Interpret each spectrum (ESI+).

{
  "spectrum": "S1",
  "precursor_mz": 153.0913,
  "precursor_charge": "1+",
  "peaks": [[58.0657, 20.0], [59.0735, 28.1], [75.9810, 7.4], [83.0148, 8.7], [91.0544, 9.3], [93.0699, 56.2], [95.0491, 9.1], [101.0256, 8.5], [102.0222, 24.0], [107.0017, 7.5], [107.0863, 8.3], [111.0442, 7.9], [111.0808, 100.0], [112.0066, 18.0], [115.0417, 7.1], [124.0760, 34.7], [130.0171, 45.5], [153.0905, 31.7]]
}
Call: Tentative composition C9H13O2+. Possibly formed in the source. Eluted at 63 s.

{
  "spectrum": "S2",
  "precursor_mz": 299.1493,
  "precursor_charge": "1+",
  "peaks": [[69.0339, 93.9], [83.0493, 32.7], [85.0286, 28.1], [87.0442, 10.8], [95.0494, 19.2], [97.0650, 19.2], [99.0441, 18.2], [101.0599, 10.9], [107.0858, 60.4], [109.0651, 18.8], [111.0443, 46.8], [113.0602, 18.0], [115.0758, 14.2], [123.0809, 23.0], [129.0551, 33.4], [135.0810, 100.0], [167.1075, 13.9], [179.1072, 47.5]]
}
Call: Tentative composition C15H23O6+. This ion alone may not settle the call. Eluted at 176 s.
Peak assignments: 69.0339 = C4H5O+; 83.0493 = C5H7O+; 85.0286 = C4H5O2+; 87.0442 = C4H7O2+; 95.0494 = C6H7O+; 97.0650 = C6H9O+; 99.0441 = C5H7O2+; 101.0599 = C5H9O2+; 107.0858 = C8H11+; 109.0651 = C7H9O+; 111.0443 = C6H7O2+; 113.0602 = C6H9O2+; 115.0758 = C6H11O2+; 129.0551 = C6H9O3+; 135.0810 = C9H11O+; 167.1075 = C10H15O2+; 179.1072 = C11H15O2+

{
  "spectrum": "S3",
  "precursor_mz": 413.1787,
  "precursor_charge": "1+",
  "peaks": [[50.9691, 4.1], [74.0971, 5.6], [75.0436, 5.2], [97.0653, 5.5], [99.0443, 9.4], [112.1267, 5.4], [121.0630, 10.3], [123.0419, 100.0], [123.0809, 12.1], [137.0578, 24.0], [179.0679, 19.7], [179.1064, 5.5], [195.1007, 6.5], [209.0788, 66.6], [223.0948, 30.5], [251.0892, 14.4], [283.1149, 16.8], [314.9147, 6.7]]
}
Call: C18H30NaO9+; most likely C18H30O9 as [M+Na]+. No structure assigned. Eluted at 232 s.
Peak assignments: 75.0436 = C3H7O2+; 97.0653 = C6H9O+; 99.0443 = C5H7O2+; 121.0630 = C6H10NaO+; 123.0419 = C5H8NaO2+; 137.0578 = C6H10NaO2+; 179.0679 = C8H12NaO3+; 179.1064 = C11H15O2+; 195.1007 = C9H16NaO3+; 209.0788 = C9H14NaO4+; 223.0948 = C10H16NaO4+; 251.0892 = C11H16NaO5+

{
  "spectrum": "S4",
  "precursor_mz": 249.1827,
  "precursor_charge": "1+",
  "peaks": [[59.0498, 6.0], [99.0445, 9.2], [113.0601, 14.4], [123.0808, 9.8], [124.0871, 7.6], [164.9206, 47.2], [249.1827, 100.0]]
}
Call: Composition C14H26NaO2+; not identified further. This ion alone may not settle the call. Eluted at 305 s.

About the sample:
Acquired on: Q Exactive
Study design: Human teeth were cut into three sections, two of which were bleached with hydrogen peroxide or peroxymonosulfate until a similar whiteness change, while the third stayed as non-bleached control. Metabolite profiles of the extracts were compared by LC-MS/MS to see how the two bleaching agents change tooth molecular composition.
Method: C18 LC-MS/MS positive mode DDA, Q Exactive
Run type: blank
Title: phase 3 300 human teeth samples
